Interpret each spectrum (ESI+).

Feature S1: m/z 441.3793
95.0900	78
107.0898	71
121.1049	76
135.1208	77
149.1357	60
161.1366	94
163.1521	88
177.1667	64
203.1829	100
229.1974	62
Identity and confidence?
Tentative composition C30H49O2+. This scan alone may not settle the call. Much of the strong signal is not assigned to this ion. RT = 451 s

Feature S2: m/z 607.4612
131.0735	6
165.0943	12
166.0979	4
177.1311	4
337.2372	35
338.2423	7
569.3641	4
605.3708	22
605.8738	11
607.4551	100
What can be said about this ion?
Tentative composition C34H64NaO7+. This scan alone may not settle the call. RT = 451 s

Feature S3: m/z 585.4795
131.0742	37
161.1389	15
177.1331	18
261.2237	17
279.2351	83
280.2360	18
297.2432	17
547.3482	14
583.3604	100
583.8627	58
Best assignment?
Tentative composition C34H65O7+. This scan alone may not settle the call. Much of the strong signal is not assigned to this ion. RT = 452 s

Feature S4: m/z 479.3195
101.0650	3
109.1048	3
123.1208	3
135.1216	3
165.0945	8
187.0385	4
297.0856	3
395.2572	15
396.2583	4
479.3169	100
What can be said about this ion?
Tentative composition C29H44NaO4+. This scan alone may not settle the call. RT = 459 s

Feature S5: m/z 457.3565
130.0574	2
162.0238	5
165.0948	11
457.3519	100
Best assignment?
Tentative composition C26H49O6+. This scan alone may not settle the call. RT = 486 s

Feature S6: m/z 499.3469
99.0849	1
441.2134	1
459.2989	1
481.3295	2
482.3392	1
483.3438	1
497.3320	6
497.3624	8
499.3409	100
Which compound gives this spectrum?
Tentative composition C29H48NaO5+. This scan alone may not settle the call. RT = 489 s

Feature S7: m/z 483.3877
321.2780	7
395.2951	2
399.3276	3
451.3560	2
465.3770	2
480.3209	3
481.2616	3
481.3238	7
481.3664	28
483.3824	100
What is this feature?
Tentative composition C30H52NaO3+. This scan alone may not settle the call. RT = 492 s

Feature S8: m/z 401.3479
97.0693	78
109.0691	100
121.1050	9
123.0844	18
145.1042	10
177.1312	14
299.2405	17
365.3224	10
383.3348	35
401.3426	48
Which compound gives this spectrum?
Likely formula C27H44O2 ([M+H]+, ion C27H45O2+). Much of the strong signal is not assigned to this ion. RT = 493 s

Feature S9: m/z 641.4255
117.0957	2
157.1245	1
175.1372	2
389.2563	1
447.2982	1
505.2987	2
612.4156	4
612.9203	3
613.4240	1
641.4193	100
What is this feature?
No confident formula. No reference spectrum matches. RT = 500 s

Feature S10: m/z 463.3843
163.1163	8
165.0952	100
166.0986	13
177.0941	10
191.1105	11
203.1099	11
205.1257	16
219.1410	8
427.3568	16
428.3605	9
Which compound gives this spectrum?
Tentative composition C29H51O4+. Another ion of the same compound would help confirm this. Much of the strong signal is not assigned to this ion. RT = 502 s

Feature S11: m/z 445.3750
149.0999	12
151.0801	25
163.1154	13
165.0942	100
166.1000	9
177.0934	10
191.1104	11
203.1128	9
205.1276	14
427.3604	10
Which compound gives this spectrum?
Ranked ion formulas (unconfirmed): C26H53O3S+, score 0.15. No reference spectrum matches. RT = 508 s

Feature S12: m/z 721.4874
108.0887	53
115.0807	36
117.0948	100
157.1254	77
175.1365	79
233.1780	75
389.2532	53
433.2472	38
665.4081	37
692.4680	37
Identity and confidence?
No confident formula. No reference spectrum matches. RT = 517 s

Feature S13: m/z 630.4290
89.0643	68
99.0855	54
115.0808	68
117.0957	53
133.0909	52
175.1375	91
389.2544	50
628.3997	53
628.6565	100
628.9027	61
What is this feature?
Reads as siloxane background ion. This scan alone may not settle the call. (p = 0.93). RT = 541 s

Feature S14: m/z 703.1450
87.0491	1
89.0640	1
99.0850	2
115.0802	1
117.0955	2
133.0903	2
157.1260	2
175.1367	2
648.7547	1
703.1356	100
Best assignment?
Reads as siloxane background ion. This scan alone may not settle the call. (p = 0.93). RT = 570 s

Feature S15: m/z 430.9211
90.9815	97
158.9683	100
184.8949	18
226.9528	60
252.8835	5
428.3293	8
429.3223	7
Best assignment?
Reads as inorganic or metal-containing ion. (p = 0.80). RT = 733 s

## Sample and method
Sample origin: Mus musculus
Mass spectrometer: impact
Study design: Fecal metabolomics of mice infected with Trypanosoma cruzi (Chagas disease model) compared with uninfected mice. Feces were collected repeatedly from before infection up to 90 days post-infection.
Sample metadata: time: day 90 post-infection; treatment: Trypanosoma cruzi infection (CL+Luc); extract: 50% methanol; infection phase: post; health: Chagas disease (infected); material: feces; latitude and longitude as deposited: 32.84 N, 117.26 W; method: LC-MS C18 positive ESI, maXis Impact
MassIVE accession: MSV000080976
